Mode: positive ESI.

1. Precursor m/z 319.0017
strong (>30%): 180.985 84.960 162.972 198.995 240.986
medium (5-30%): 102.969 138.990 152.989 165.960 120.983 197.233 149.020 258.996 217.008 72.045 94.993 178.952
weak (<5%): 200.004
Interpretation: Likely inorganic or metal-containing ion. Confidence 0.80. Observed at 0.6 min.

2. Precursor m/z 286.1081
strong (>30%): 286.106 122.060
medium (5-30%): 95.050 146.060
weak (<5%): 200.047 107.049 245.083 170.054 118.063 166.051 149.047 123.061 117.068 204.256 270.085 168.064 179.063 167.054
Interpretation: Ion C16H16NO4+, likely [M+H]+ of C16H15NO4; structure open. Confidence 0.71. Observed at 2.3 min.
Peak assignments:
  286.106: C16H16NO4+ (precursor)
  245.083: C14H13O4+
  168.064: C8H10NO3+
  166.051: C8H8NO3+
  146.060: C9H8NO+
  122.060: C7H8NO+
  117.068: C9H9+
  107.049: C7H7O+
  95.050: C6H7O+

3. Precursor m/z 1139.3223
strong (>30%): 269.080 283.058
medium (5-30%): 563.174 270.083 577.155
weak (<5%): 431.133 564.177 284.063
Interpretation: Tentative composition C54H59O27+. Another ion of the same compound would help confirm this. Confidence 0.80. Observed at 2.4 min.
Peak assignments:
  431.133: C22H23O9+
  283.058: C16H11O5+
  269.080: C16H13O4+

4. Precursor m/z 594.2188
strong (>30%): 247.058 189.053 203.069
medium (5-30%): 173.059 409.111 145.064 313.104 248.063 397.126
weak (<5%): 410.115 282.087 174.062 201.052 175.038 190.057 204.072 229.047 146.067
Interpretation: Tentatively beta-Peltatin-5-o-glucopyranoside, COc1cc(C2c3cc4c(c(OC5OC(CO)C(O)C(O)C5O)c3CC3COC(=O)C32)OCO4)cc(OC)c1OC or a related isomer (C28H32O13, [M+NH4]+). Confidence 0.68. Observed at 2.5 min.
Peak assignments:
  409.111: C19H21O10+
  397.126: C22H21O7+
  247.058: C13H11O5+
  203.069: C12H11O3+
  189.053: C11H9O3+
  173.059: C11H9O2+
  145.064: C10H9O+
Chance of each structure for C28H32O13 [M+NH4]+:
  0.68 beta-Peltatin-5-o-glucopyranoside, COc1cc(C2c3cc4c(c(OC5OC(CO)C(O)C(O)C5O)c3CC3COC(=O)C32)OCO4)cc(OC)c1OC
  0.32 other

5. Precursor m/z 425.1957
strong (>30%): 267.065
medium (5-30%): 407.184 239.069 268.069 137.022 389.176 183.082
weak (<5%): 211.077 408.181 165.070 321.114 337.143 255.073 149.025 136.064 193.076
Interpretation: Ion C25H29O6+, likely [M+H]+ of C25H28O6; structure open. Confidence 0.79. Observed at 2.8 min.
Peak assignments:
  407.184: C25H27O5+
  389.176: C25H25O4+
  267.065: C16H11O4+
  239.069: C15H11O3+
  183.082: C13H11O+
  137.022: C7H5O3+

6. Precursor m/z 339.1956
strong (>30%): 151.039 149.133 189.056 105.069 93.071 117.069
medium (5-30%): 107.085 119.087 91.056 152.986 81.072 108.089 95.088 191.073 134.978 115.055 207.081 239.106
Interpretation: Tentative composition C22H27O3+. Confidence 0.88. Observed at 2.9 min.
Peak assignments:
  239.106: C16H15O2+
  207.081: C15H11O+
  189.056: C11H9O3+
  151.039: C8H7O3+
  149.133: C11H17+
  119.087: C9H11+
  117.069: C9H9+
  115.055: C9H7+
  107.085: C8H11+
  105.069: C8H9+
  93.071: C7H9+
  91.056: C7H7+
  81.072: C6H9+

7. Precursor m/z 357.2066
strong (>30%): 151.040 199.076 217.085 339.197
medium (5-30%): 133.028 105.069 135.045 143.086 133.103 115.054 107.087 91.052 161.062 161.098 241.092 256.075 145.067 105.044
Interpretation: Tentative composition C22H29O4+. Confidence 0.72. Observed at 2.9 min.
Peak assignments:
  339.197: C22H27O3+
  217.085: C13H13O3+
  199.076: C13H11O2+
  161.098: C11H13O+
  151.040: C8H7O3+
  143.086: C11H11+
  135.045: C8H7O2+
  133.028: C8H5O2+
  115.054: C9H7+
  107.087: C8H11+
  105.069: C8H9+
  91.052: C7H7+

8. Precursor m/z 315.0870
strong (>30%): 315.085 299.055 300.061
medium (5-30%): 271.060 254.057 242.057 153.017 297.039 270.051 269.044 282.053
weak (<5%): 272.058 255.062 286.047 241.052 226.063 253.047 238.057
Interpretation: Likely 4'-methylchrysoeriol, COc1ccc(-c2cc(=O)c3c(O)cc(O)cc3o2)cc1OC or a close isomer (C17H14O6, [M+H]+). Likely class: Flavonoids. Confidence 0.78. Observed at 3.1 min.
Peak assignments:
  315.085: C17H15O6+ (precursor)
  299.055: C16H11O6+
  271.060: C15H11O5+
  269.044: C15H9O5+
  153.017: C7H5O4+
Chance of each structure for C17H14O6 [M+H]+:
  0.42 4'-methylchrysoeriol, COc1ccc(-c2cc(=O)c3c(O)cc(O)cc3o2)cc1OC
  0.58 other

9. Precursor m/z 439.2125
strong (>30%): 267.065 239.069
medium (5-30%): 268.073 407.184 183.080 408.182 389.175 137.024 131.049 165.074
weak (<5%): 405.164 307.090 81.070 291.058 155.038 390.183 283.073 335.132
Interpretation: Tentative composition C26H31O6+. Confidence 0.52. Observed at 3.1 min.
Peak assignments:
  407.184: C25H27O5+
  389.175: C25H25O4+
  267.065: C16H11O4+
  239.069: C15H11O3+
  183.080: C13H11O+
  165.074: C6H13O5+
  137.024: C7H5O3+
  131.049: C9H7O+
  81.070: C6H9+

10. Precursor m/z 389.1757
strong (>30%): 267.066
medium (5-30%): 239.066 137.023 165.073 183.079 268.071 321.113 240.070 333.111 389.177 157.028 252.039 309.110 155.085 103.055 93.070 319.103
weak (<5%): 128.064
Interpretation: Ion C25H25O4+, likely [M+H]+ of C25H24O4; structure open. Confidence 0.80. Observed at 3.2 min.
Peak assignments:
  389.177: C25H25O4+ (precursor)
  333.111: C21H17O4+
  321.113: C20H17O4+
  309.110: C19H17O4+
  267.066: C16H11O4+
  183.079: C13H11O+
  155.085: C12H11+
  137.023: C7H5O3+
  103.055: C8H7+
  93.070: C7H9+
Chance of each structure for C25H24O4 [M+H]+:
  0.15 CC(C)=CCCC1(C)C=Cc2cc(-c3coc4cc(O)ccc4c3=O)ccc2O1
  0.85 other

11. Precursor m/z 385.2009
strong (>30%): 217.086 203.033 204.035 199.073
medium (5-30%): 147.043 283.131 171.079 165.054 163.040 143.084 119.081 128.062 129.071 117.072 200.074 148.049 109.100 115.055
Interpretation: Tentative composition C23H29O5+. Confidence 0.52. Observed at 3.3 min.
Peak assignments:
  283.131: C18H19O3+
  217.086: C13H13O3+
  203.033: C11H7O4+
  171.079: C12H11O+
  165.054: C9H9O3+
  163.040: C9H7O3+
  147.043: C9H7O2+
  143.084: C11H11+
  129.071: C10H9+
  117.072: C9H9+
  115.055: C9H7+
  109.100: C8H13+

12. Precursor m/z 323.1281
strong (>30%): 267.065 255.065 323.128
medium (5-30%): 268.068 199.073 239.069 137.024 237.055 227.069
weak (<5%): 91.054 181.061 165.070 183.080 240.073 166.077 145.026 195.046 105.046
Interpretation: Tentatively neobavaisoflavone, CC(C)=CCc1cc(-c2coc3cc(O)ccc3c2=O)ccc1O or a related isomer (C20H18O4, [M+H]+). Likely class: Isoflavonoids. Confidence 0.55. Observed at 3.3 min.
Peak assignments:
  323.128: C20H19O4+ (precursor)
  267.065: C16H11O4+
  255.065: C15H11O4+
  239.069: C15H11O3+
  237.055: C15H9O3+
  227.069: C14H11O3+
  183.080: C13H11O+
  165.070: C13H9+
  137.024: C7H5O3+
  91.054: C7H7+
Chance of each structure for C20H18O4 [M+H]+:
  0.35 neobavaisoflavone, CC(C)=CCc1cc(-c2coc3cc(O)ccc3c2=O)ccc1O
  0.65 other

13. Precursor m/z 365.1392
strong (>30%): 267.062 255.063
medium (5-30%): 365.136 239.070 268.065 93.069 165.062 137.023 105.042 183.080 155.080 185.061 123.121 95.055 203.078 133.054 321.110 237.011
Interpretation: Tentative composition C22H21O5+. Confidence 0.83. Observed at 3.3 min.
Peak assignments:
  365.136: C22H21O5+ (precursor)
  321.110: C20H17O4+
  267.062: C16H11O4+
  255.063: C15H11O4+
  239.070: C15H11O3+
  185.061: C12H9O2+
  183.080: C13H11O+
  137.023: C7H5O3+
  93.069: C7H9+

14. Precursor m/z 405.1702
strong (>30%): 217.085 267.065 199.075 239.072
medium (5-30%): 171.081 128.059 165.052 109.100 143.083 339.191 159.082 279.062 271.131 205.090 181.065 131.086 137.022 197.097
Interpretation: Ion C25H25O5+, likely [M+H]+ of C25H24O5; structure open. This scan alone may not settle the call. Confidence 0.73. Observed at 3.3 min.
Peak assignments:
  271.131: C17H19O3+
  267.065: C16H11O4+
  239.072: C15H11O3+
  217.085: C13H13O3+
  199.075: C13H11O2+
  197.097: C14H13O+
  181.065: C13H9O+
  171.081: C12H11O+
  159.082: C11H11O+
  137.022: C7H5O3+
  131.086: C10H11+
  109.100: C8H13+

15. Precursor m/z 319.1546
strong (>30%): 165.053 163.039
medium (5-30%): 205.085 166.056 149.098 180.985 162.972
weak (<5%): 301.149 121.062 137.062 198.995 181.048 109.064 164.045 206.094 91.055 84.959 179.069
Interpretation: Tentative composition C18H23O5+. Some main peaks are unassigned, so the spectrum may be mixed. Observed at 3.3 min.

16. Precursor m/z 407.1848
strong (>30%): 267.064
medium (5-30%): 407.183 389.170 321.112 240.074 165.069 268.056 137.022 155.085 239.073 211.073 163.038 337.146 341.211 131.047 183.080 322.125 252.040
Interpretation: Ion C25H27O5+, likely [M+H]+ of C25H26O5; structure open. Confidence 0.78. Observed at 3.4 min.
Peak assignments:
  407.183: C25H27O5+ (precursor)
  337.146: C21H21O4+
  321.112: C20H17O4+
  267.064: C16H11O4+
  239.073: C15H11O3+
  183.080: C13H11O+
  165.069: C13H9+
  163.038: C9H7O3+
  155.085: C12H11+
  137.022: C7H5O3+
  131.047: C9H7O+

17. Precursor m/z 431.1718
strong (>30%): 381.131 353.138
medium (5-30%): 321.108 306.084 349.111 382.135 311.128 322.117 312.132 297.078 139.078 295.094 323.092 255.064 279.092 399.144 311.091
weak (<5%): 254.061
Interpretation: Tentative composition C23H27O8+. Confidence 0.60. Observed at 3.4 min.
Peak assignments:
  399.144: C22H23O7+
  381.131: C22H21O6+
  353.138: C21H21O5+
  349.111: C21H17O5+
  311.128: C19H19O4+
  311.091: C18H15O5+
  297.078: C17H13O5+
  295.094: C18H15O4+
  255.064: C15H11O4+

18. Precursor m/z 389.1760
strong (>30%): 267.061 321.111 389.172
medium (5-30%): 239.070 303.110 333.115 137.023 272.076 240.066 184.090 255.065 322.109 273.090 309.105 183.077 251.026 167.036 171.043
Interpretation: Tentative composition C25H25O4+. Another ion of the same compound would help confirm this. Observed at 4.2 min.

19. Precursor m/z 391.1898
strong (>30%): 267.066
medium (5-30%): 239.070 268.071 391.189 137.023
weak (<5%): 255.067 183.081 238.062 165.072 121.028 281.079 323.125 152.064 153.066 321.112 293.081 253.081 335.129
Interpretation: Tentatively CC(C)=CCCC(C)=CCc1cc(-c2coc3cc(O)ccc3c2=O)ccc1O or a related isomer (C25H26O4, [M+H]+). Likely class: Isoflavonoids. Confidence 0.57. Observed at 4.2 min.
Peak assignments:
  391.189: C25H27O4+ (precursor)
  281.079: C17H13O4+
  267.066: C16H11O4+
  255.067: C15H11O4+
  239.070: C15H11O3+
  183.081: C13H11O+
  137.023: C7H5O3+
  121.028: C7H5O2+
Chance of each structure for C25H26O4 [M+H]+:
  0.47 CC(C)=CCCC(C)=CCc1cc(-c2coc3cc(O)ccc3c2=O)ccc1O
  0.53 other

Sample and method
Instrument: Maxis II HD Bruker q-TOF
Preparation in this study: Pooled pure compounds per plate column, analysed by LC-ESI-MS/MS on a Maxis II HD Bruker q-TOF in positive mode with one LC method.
Run details: material: (E)-1-(4-hydroxy-3-methoxyphenyl)dec-4-en-3-one; run type: standard
Dataset: NIH NGC Natural Products 2406 Standards analyzed by untargeted LC-MS/MS in positive ionization mode - part 1
Tags: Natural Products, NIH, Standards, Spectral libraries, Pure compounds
